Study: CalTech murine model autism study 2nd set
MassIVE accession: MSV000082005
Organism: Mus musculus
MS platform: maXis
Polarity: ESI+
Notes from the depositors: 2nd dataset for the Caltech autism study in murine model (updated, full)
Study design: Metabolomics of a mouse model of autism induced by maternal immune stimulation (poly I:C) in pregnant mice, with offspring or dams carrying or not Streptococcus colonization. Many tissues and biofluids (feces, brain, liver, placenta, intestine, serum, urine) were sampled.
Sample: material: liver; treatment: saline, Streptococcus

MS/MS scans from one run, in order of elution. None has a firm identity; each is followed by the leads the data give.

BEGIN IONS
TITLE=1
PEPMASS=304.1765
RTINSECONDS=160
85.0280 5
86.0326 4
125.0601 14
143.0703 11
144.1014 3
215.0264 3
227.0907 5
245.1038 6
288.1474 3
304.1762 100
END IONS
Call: Ion C14H26NO6+, likely [M+H]+ of C14H25NO6; structure open.
Assigned peaks: 85.0280 C4H5O2+; 125.0601 C7H9O2+; 143.0703 C7H11O3+; 144.1014 C7H14NO2+; 227.0907 C11H15O5+ loss of C3H11NO; 245.1038 C11H17O6+ loss of C3H9N; 304.1762 C14H26NO6+ precursor

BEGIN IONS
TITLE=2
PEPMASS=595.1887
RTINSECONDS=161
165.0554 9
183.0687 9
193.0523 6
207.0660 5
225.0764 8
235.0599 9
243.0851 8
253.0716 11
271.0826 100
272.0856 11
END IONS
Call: Tentative composition C24H35O17+.
Assigned peaks: 165.0554 C9H9O3+; 207.0660 C11H11O4+; 225.0764 C11H13O5+; 235.0599 C12H11O5+; 243.0851 C11H15O6+; 253.0716 C12H13O6+; 271.0826 C12H15O7+

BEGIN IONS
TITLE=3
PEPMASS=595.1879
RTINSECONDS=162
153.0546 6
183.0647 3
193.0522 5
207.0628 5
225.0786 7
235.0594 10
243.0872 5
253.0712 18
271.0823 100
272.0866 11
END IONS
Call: Tentative composition C24H35O17+.
Assigned peaks: 153.0546 C8H9O3+; 235.0594 C12H11O5+; 243.0872 C11H15O6+; 253.0712 C12H13O6+; 271.0823 C12H15O7+

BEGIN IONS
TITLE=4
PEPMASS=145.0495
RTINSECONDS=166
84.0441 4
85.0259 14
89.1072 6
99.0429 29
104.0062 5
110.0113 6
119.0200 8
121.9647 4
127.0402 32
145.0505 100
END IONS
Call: Ion formula C6H9O4+; adduct and structure open. This scan alone may not settle the call.

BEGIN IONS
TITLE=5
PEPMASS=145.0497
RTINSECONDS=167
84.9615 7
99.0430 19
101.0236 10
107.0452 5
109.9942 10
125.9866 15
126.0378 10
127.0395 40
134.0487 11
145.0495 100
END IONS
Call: Ion formula C6H9O4+; adduct and structure open.

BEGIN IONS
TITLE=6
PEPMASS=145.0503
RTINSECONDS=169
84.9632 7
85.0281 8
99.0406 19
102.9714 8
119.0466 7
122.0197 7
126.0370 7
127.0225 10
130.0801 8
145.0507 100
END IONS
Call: Tentative composition C6H9O4+.

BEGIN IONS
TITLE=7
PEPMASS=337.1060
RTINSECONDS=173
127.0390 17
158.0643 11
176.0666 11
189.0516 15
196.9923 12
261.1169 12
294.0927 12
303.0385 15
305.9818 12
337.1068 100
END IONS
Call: Tentative composition C18H18NaO5+. This ion alone may not settle the call.

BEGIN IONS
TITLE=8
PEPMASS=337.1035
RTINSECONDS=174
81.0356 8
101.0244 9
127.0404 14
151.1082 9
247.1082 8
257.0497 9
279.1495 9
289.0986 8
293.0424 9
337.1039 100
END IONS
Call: Precursor loses CH4S to 289.0986. Candidate ion formulas, none certain: C15H17N2O7+ (score 0.26, explains 51%).

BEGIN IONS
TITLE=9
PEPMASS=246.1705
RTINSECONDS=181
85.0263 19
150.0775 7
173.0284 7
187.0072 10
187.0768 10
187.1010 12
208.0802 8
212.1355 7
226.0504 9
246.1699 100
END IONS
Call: Tentative composition C12H24NO4+. This scan alone may not settle the call.

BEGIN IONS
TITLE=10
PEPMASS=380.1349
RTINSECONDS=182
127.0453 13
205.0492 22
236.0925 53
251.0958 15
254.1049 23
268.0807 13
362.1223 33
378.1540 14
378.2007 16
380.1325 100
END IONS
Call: Not annotated.

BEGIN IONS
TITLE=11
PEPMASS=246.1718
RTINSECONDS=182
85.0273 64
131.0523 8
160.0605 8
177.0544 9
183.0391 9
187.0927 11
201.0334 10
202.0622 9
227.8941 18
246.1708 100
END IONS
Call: Ion formula C12H24NO4+; adduct and structure open. This scan alone may not settle the call.

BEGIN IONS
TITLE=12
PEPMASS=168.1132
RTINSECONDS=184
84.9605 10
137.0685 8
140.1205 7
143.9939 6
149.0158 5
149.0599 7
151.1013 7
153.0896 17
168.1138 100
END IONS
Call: Tentative composition C8H14N3O+. The call may need more than this one scan.

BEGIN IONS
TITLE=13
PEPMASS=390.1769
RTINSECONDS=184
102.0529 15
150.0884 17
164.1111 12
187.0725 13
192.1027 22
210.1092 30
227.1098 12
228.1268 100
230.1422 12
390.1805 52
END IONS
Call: Unassigned.

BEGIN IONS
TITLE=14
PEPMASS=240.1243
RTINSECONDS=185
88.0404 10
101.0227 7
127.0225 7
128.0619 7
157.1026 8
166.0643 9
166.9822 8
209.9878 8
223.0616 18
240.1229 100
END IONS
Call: Small ions: 88.0404 C3H6NO2+.

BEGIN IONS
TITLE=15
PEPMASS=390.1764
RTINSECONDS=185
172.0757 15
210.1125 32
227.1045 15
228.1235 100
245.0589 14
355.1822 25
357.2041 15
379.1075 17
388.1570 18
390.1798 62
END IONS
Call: Precursor loses C6H10O5 to 228.1235, C6H12O6 to 210.1125.
